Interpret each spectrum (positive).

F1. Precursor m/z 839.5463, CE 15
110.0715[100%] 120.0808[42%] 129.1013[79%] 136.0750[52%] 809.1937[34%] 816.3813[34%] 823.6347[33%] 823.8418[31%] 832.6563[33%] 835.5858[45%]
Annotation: Small ions: 120.0808 C8H10N+, 110.0715 C5H8N3+. Commonly read as 120.0808 (phenylalanine immonium), 110.0715 (histidine immonium), though other structures fit. The spectrum may be mixed. tR 15.9 min.

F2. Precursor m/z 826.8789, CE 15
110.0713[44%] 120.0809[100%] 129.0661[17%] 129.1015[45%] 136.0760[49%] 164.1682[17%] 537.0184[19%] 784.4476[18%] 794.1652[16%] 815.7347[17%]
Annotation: Small ions: 136.0760 C8H10NO+, 129.0661 C5H9N2O2+, 120.0809 C8H10N+, 110.0713 C5H8N3+. Commonly read as 136.0760 (tyrosine immonium), 120.0809 (phenylalanine immonium), 110.0713 (histidine immonium), though other structures fit. The spectrum may be mixed. tR 15.9 min.

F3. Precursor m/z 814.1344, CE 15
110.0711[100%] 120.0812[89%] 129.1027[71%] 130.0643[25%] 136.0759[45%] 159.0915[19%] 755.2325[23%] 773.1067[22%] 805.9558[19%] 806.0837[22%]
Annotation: Small ions: 159.0915 C10H11N2+, 136.0759 C8H10NO+, 129.1027 C6H13N2O+, 120.0812 C8H10N+, 110.0711 C5H8N3+. Commonly read as 159.0915 (tryptophan immonium), 136.0759 (tyrosine immonium), 120.0812 (phenylalanine immonium), though other structures fit. The spectrum may be mixed. tR 15.9 min.

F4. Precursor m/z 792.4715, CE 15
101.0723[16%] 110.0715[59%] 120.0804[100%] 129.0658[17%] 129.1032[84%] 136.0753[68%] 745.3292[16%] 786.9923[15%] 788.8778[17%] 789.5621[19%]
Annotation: Small ions: 129.1032 C6H13N2O+, 129.0658 C5H9N2O2+, 120.0804 C8H10N+, 110.0715 C5H8N3+. Commonly read as 120.0804 (phenylalanine immonium), 110.0715 (histidine immonium), though other structures fit. The spectrum may be mixed. tR 15.9 min.

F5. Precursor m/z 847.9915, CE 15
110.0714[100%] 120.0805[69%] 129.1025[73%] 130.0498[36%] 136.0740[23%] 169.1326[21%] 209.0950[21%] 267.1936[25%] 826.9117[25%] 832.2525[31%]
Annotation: Small ions: 130.0498 C5H8NO3+, 129.1025 C6H13N2O+, 120.0805 C8H10N+, 110.0714 C5H8N3+. Commonly read as 120.0805 (phenylalanine immonium), 110.0714 (histidine immonium), though other structures fit. The spectrum may be mixed. tR 16.0 min.

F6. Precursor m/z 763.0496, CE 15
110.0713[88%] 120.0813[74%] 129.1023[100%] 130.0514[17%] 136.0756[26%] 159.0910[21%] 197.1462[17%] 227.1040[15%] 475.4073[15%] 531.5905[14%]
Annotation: Small ions: 120.0813 C8H10N+, 110.0713 C5H8N3+. Commonly read as 120.0813 (phenylalanine immonium), 110.0713 (histidine immonium), though other structures fit. The spectrum may be mixed. tR 16.0 min.

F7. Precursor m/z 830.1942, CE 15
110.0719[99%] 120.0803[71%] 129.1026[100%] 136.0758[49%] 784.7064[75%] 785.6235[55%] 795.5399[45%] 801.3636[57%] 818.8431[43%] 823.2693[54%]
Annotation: Small ions: 129.1026 C6H13N2O+, 120.0803 C8H10N+. Commonly read as 120.0803 (phenylalanine immonium), though other structures fit. The spectrum may be mixed. tR 16.0 min.

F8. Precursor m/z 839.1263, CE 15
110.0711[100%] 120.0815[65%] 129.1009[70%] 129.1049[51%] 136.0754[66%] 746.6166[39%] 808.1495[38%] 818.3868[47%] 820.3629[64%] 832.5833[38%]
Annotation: Small ions: 120.0815 C8H10N+, 110.0711 C5H8N3+. Commonly read as 120.0815 (phenylalanine immonium), 110.0711 (histidine immonium), though other structures fit. The spectrum may be mixed. tR 16.0 min.

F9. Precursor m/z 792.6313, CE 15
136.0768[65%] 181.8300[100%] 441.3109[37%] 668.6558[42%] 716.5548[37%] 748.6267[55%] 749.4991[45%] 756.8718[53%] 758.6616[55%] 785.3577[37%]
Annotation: Small ions: 136.0768 C8H10NO+. Commonly read as 136.0768 (tyrosine immonium), though other structures fit. The spectrum may be mixed. tR 16.1 min.

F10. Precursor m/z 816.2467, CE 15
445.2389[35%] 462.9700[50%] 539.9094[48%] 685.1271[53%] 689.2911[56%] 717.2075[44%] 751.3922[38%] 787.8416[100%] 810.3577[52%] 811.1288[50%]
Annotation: Unknown. The spectrum may be mixed. tR 16.3 min.

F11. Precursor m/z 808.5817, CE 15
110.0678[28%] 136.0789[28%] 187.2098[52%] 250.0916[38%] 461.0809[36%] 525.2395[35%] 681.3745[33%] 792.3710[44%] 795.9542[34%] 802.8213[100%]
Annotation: Unassigned. The spectrum may be mixed. tR 16.3 min.

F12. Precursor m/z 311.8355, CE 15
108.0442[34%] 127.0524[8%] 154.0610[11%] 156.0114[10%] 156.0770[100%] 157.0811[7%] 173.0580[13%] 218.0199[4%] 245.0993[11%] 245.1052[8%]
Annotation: Unknown. The spectrum may be mixed. tR 18.4 min.

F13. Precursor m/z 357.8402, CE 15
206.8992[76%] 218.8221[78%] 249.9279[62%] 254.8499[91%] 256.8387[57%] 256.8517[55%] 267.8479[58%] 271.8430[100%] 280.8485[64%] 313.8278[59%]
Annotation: Losses from the precursor: C3H2O3 to 271.8430. The spectrum may be mixed. tR 19.1 min.

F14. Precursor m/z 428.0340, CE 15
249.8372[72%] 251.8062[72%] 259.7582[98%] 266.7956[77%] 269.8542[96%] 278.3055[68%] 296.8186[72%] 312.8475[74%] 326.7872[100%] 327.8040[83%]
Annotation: Best ion formula, uncertain: C10H16N5O10P2+. Much of the strong signal is not assigned to this ion. The spectrum may be mixed. tR 20.7 min.

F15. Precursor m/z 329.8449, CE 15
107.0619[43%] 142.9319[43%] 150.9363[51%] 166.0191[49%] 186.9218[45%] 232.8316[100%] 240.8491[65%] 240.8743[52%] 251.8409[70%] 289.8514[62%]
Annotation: Unassigned. The spectrum may be mixed. tR 21.7 min.

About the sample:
Instrument: Waters SYNAPT G2-S
